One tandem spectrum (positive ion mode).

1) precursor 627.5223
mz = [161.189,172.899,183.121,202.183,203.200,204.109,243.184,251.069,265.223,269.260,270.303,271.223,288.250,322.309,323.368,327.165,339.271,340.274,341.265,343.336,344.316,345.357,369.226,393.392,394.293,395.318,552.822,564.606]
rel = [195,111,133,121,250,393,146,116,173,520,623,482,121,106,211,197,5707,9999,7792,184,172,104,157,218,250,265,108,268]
Tentative composition C41H69O4+. The selected precursor is its M+2 isotope peak. Retention time: 45.1 min.

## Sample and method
Organism: Mus musculus
Acquired on: LTQ Orbitrap Velos
Preparation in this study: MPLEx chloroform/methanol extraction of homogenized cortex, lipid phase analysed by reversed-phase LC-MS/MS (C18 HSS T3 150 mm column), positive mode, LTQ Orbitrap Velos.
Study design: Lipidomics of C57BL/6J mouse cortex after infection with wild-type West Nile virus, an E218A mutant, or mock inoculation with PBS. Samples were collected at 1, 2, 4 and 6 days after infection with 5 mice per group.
Sample: material: brain cortex; treatment: wild-type West Nile virus; extract: MPLEx chloroform/methanol, lipid phase; method: LC-MS/MS lipidomics, positive mode, C18 150 mm; strain: C57BL/6J; time: 1 days
Study: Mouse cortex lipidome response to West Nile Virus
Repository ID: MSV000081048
